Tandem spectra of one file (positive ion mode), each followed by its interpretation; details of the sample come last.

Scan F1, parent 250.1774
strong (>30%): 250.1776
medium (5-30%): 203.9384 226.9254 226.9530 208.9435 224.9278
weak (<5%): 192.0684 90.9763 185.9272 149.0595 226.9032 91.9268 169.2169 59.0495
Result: Reads as inorganic or metal-containing ion. Elutes at 2.4 min.

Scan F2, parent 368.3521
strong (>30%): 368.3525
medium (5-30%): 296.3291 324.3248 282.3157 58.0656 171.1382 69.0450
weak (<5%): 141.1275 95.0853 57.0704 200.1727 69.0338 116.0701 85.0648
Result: No annotation. Elutes at 2.6 min.

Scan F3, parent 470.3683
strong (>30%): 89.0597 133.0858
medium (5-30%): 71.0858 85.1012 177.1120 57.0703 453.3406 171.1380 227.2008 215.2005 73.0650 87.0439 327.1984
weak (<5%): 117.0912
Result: Tentatively CCCCCCCCCOCCOCCOCCOCCOCCOCCOCCO or a related isomer (C23H48O8, [M+NH4]+). Class: Organooxygen compounds. Elutes at 2.6 min.
Possible structures for C23H48O8 [M+NH4]+ (probability): CCCCCCCCCOCCOCCOCCOCCOCCOCCOCCO (0.24) | CCC(C)CCCCCOCCOCCOCCOCCOCCOCCOCCO (in silico) (0.03) | CC(C)CCCCCCOCCOCCOCCOCCOCCOCCOCCO (in silico) (0.03) | something else (0.70)
Assigned peaks: 57.0703 = C4H9+ | 71.0858 = C5H11+ | 73.0650 = C4H9O+ | 85.1012 = C6H13+ | 87.0439 = C4H7O2+ | 89.0597 = C4H9O2+ | 117.0912 = C6H13O2+ | 133.0858 = C6H13O3+ | 171.1380 = C10H19O2+ | 177.1120 = C8H17O4+ | 215.2005 = C13H27O2+ | 227.2008 = C14H27O2+ | 453.3406 = C23H49O8+ (loss of NH3)

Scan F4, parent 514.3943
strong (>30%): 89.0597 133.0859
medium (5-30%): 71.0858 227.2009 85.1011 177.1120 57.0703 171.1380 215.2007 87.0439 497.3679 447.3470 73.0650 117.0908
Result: Tentatively CCCCCCCCCOCCOCCOCCOCCOCCOCCOCCOCCO or a related isomer (C25H52O9, [M+NH4]+). Class: Organooxygen compounds. Elutes at 2.6 min.
Possible structures for C25H52O9 [M+NH4]+ (probability): CCCCCCCCCOCCOCCOCCOCCOCCOCCOCCOCCO (0.28) | CC(C)CCCCCCOCCOCCOCCOCCOCCOCCOCCOCCO (in silico) (0.03) | something else (0.69)
Assigned peaks: 57.0703 = C4H9+ | 71.0858 = C5H11+ | 73.0650 = C4H9O+ | 85.1011 = C6H13+ | 87.0439 = C4H7O2+ | 89.0597 = C4H9O2+ | 117.0908 = C6H13O2+ | 133.0859 = C6H13O3+ | 171.1380 = C10H19O2+ | 177.1120 = C8H17O4+ | 215.2007 = C13H27O2+ | 227.2009 = C14H27O2+ | 497.3679 = C25H53O9+ (loss of NH3)

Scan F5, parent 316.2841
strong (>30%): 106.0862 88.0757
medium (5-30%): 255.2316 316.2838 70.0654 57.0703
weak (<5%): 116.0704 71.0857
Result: C18H38NO3+; most likely C18H37NO3 as [M+H]+. No structure assigned. Class: Fatty Acyls. Elutes at 2.6 min.
Possible structures for C18H37NO3 [M+H]+ (probability): N,N-bis(2-hydroxyethyl)tetradecanamide, CCCCCCCCCCCCCC(=O)N(CCO)CCO (0.30) | something else (0.70)
Assigned peaks: 57.0703 = C4H9+ | 70.0654 = C4H8N+ | 88.0757 = C4H10NO+ | 106.0862 = C4H12NO2+ | 116.0704 = C5H10NO2+ | 255.2316 = C16H31O2+ (loss of C2H7NO) | 316.2838 = C18H38NO3+ precursor

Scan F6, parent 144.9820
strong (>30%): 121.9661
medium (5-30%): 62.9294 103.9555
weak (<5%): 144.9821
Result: Reads as inorganic or metal-containing ion. Elutes at 2.7 min.

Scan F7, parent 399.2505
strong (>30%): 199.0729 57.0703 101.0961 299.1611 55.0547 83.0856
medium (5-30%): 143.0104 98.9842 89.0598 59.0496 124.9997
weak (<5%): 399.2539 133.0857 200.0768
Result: Tentatively Tri(butoxyethyl)phosphate, CCCCOCCOP(=O)(OCCOCCCC)OCCOCCCC (C18H39O7P, [M+H]+). Class: Organic phosphoric acids and derivatives. Elutes at 2.7 min.
Possible structures for C18H39O7P [M+H]+ (probability): Tri(butoxyethyl)phosphate, CCCCOCCOP(=O)(OCCOCCCC)OCCOCCCC (0.51) | something else (0.49)
Assigned peaks: 55.0547 = C4H7+ | 57.0703 = C4H9+ | 59.0496 = C3H7O+ | 83.0856 = C6H11+ | 89.0598 = C4H9O2+ | 98.9842 = H4O4P+ | 101.0961 = C6H13O+ | 124.9997 = C2H6O4P+ | 143.0104 = C2H8O5P+ | 199.0729 = C6H16O5P+ | 299.1611 = C12H28O6P+ | 399.2539 = C18H40O7P+ precursor

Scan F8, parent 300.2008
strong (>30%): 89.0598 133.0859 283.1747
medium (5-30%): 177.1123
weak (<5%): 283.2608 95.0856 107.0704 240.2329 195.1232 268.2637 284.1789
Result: Tentatively Hexaethylene glycol, OCCOCCOCCOCCOCCOCCO (C12H26O7, [M+NH4]+). Class: Organooxygen compounds. Elutes at 2.7 min.
Possible structures for C12H26O7 [M+NH4]+ (probability): Hexaethylene glycol, OCCOCCOCCOCCOCCOCCO (0.53) | something else (0.47)
Assigned peaks: 89.0598 = C4H9O2+ | 133.0859 = C6H13O3+ | 283.1747 = C12H27O7+ (loss of NH3)

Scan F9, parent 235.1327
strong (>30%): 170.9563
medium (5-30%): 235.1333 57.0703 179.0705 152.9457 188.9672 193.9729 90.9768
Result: Tentative composition C14H19O3+. This spectrum alone may not be enough to confirm it. Some main peaks are unassigned, so the spectrum may be mixed. Elutes at 2.7 min.

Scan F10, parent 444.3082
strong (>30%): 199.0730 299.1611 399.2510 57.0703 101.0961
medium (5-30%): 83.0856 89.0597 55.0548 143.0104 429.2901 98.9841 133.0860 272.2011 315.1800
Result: C20H47NO7P+; most likely C20H43O7P as [M+NH4]+. No structure assigned. Elutes at 2.7 min.
Possible structures for C20H43O7P [M+NH4]+ (probability): CCCCCCOCCOP(=O)(OCCOCCCC)OCCOCCCC (in silico) (0.10) | something else (0.90)
Assigned peaks: 55.0548 = C4H7+ | 57.0703 = C4H9+ | 83.0856 = C6H11+ | 89.0597 = C4H9O2+ | 98.9841 = H4O4P+ | 101.0961 = C6H13O+ | 133.0860 = C6H13O3+ | 143.0104 = C2H8O5P+ | 199.0730 = C6H16O5P+ | 299.1611 = C12H28O6P+ | 399.2510 = C18H40O7P+ (loss of C2H7N)

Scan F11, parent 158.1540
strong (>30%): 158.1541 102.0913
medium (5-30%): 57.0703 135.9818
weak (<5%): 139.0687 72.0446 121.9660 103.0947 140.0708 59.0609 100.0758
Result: C9H20NO+; most likely C9H19NO as [M+H]+. No structure assigned. A better scan would help confirm this. Elutes at 2.7 min.
Possible structures for C9H19NO [M+H]+ (probability): N,N-dibutylformamide, CCCCN(C=O)CCCC (0.24) | N-tert-butyl-2,2-dimethylpropanamide, CC(C)(C)NC(=O)C(C)(C)C (0.05) | something else (0.71)
Assigned peaks: 57.0703 = C4H9+ | 72.0446 = C3H6NO+ (loss of C6H14) | 102.0913 = C5H12NO+ (loss of C4H8) | 158.1541 = C9H20NO+ precursor

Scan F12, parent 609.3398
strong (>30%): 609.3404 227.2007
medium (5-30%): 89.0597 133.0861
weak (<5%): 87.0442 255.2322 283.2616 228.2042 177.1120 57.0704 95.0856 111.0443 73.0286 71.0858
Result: [M+Na]+ of C34H50O8, probably Cc1cc(CCC(=O)OCCOCCOCCOC(=O)CCc2cc(C)c(O)c(C(C)(C)C)c2)cc(C(C)(C)C)c1O. Class: Benzene and substituted derivatives. This ion alone may not settle the call. Elutes at 2.7 min.
Assigned peaks: 57.0704 = C4H9+ from *C(C)(C)C | 87.0442 = C4H7O2+ | 95.0856 = C7H11+ | 111.0443 = C6H7O2+ | 227.2007 = C14H27O2+ | 255.2322 = C16H31O2+ | 609.3404 = C34H50NaO8+ precursor

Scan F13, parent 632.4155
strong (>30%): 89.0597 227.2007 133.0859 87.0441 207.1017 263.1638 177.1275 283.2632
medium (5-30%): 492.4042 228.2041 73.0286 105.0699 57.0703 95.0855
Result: Tentative composition C36H58NO8+. A better scan would help confirm this. Elutes at 2.7 min.
Assigned peaks: 57.0703 = C4H9+ | 73.0286 = C3H5O2+ | 87.0441 = C4H7O2+ | 95.0855 = C7H11+ | 105.0699 = C8H9+ | 177.1275 = C12H17O+ | 207.1017 = C12H15O3+ | 227.2007 = C14H27O2+ | 263.1638 = C16H23O3+ | 283.2632 = C18H35O2+ | 492.4042 = C30H54NO4+

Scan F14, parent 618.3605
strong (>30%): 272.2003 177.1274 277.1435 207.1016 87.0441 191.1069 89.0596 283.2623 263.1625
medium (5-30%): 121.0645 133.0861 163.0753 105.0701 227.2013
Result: Tentative composition C34H52NO9+. A better scan would help confirm this. Elutes at 2.7 min.
Assigned peaks: 87.0441 = C4H7O2+ | 105.0701 = C8H9+ | 121.0645 = C8H9O+ | 163.0753 = C10H11O2+ | 177.1274 = C12H17O+ | 191.1069 = C12H15O2+ | 207.1016 = C12H15O3+ | 227.2013 = C14H27O2+ | 272.2003 = C18H26NO+ | 277.1435 = C16H21O4+ | 283.2623 = C18H35O2+

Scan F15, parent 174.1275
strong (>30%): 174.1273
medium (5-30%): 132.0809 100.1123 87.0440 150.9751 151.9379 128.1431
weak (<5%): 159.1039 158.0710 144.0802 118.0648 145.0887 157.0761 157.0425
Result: C12H16N+; most likely C12H15N as [M+H]+. No structure assigned. Elutes at 2.8 min.

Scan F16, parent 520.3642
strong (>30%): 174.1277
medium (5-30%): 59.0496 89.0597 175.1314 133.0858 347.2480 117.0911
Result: No confident match or formula. Elutes at 2.8 min.

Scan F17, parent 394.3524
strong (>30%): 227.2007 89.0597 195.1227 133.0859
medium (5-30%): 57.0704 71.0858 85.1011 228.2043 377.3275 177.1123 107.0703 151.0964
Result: The ion is C21H48NO5+. Class: Organooxygen compounds. Elutes at 2.8 min.
Assigned peaks: 57.0704 = C4H9+ | 71.0858 = C5H11+ | 85.1011 = C6H13+ | 107.0703 = C4H11O3+ | 151.0964 = C6H15O4+ | 195.1227 = C8H19O5+ | 377.3275 = C21H45O5+ (loss of NH3)

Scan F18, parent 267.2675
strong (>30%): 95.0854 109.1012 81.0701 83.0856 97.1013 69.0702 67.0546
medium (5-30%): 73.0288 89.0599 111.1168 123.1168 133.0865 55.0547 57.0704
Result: Tentatively the lipid FOH 18:2 (C18H34O, [M+H]+). Elutes at 2.9 min.
Assigned peaks: 55.0547 = C4H7+ | 57.0704 = C4H9+ | 67.0546 = C5H7+ | 69.0702 = C5H9+ | 81.0701 = C6H9+ | 83.0856 = C6H11+ | 95.0854 = C7H11+ | 97.1013 = C7H13+ | 109.1012 = C8H13+ | 111.1168 = C8H15+ | 123.1168 = C9H15+

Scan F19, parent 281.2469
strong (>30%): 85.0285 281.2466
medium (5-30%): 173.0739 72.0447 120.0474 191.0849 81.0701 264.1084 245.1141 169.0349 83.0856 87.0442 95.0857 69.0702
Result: Tentative composition C18H33O2+. Elutes at 2.9 min.

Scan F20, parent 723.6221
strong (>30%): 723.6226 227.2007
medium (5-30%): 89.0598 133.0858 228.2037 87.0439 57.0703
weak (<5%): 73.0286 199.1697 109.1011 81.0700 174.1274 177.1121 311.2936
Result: Unassigned. Elutes at 2.9 min.

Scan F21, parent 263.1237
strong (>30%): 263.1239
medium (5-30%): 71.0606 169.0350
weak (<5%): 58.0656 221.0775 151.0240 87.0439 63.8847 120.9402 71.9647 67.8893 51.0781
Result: Mass differences fit C3H6 to 221.0775. Elutes at 3.0 min.

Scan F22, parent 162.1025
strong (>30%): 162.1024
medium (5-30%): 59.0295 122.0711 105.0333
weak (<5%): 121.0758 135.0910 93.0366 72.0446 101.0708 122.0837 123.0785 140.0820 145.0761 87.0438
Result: The ion is C9H12N3+. A better scan would help confirm this. Elutes at 3.0 min.

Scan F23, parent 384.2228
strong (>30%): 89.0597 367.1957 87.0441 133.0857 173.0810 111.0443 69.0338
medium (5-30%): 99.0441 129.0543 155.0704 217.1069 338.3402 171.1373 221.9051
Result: C16H34NO9+; most likely C16H30O9 as [M+NH4]+. No structure assigned. Elutes at 3.1 min.
Possible structures for C16H30O9 [M+NH4]+ (probability): OCCOCCOCCOCCOCCOC1COC2C(O)COC12 (in silico) (0.17) | something else (0.83)
Assigned peaks: 69.0338 = C4H5O+ | 87.0441 = C4H7O2+ | 89.0597 = C4H9O2+ | 99.0441 = C5H7O2+ | 111.0443 = C6H7O2+ | 129.0543 = C6H9O3+ | 133.0857 = C6H13O3+ | 155.0704 = C8H11O3+ | 171.1373 = C10H19O2+ | 173.0810 = C8H13O4+ | 367.1957 = C16H31O9+ (loss of NH3)

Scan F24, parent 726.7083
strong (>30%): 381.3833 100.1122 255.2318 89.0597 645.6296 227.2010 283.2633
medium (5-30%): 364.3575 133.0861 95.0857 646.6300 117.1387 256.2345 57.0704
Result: No annotation. Elutes at 3.2 min.

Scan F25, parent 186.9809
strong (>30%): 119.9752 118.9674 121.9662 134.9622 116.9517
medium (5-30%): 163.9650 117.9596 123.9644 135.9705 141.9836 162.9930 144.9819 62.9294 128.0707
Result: Reads as inorganic or metal-containing ion. Elutes at 3.2 min.

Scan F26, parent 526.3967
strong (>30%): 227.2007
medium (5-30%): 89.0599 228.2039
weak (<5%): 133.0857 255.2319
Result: [M+NH4]+ of C26H52O9; probably CCCCCCCCCCCC(=O)OCCOCCOCCOCCOCCOCCOCCO or a near isomer. Class: Fatty Acyls. Elutes at 3.2 min.
Possible structures for C26H52O9 [M+NH4]+ (probability): CCCCCCCCCCCC(=O)OCCOCCOCCOCCOCCOCCOCCO (0.72) | something else (0.28)
Assigned peaks: 89.0599 = C4H9O2+ | 227.2007 = C14H27O2+

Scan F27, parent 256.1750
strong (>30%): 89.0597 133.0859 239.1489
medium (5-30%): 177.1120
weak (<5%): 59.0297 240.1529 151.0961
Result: Tentatively pentaethylene glycol, OCCOCCOCCOCCOCCO (C10H22O6, [M+NH4]+). Class: Organooxygen compounds. Elutes at 3.4 min.
Possible structures for C10H22O6 [M+NH4]+ (probability): pentaethylene glycol, OCCOCCOCCOCCOCCO (0.64) | something else (0.36)
Assigned peaks: 89.0597 = C4H9O2+ | 133.0859 = C6H13O3+ | 177.1120 = C8H17O4+ (loss of C2H9NO2) | 239.1489 = C10H23O6+ (loss of NH3)

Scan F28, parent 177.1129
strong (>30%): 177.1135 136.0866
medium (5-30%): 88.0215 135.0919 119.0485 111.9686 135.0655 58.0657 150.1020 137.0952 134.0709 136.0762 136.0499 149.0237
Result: Tentative composition C9H13N4+. Elutes at 3.4 min.
Assigned peaks: 58.0657 = C3H8N+ | 119.0485 = C6H5N3+• | 134.0709 = C7H8N3+ (loss of C2H5N) | 135.0919 = C8H11N2+ (loss of CH2N2) | 136.0866 = C7H10N3+ (loss of C2H3N) | 137.0952 = C7H11N3+• | 150.1020 = C8H12N3+ (loss of HCN) | 177.1135 = C9H13N4+ precursor

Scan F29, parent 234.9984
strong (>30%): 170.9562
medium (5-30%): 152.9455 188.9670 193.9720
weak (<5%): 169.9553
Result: Reads as inorganic or metal-containing ion. Elutes at 3.4 min.

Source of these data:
Instrument: Q Exactive
Run type: blank
Method: Luna 1.6 um C18 PS
Study: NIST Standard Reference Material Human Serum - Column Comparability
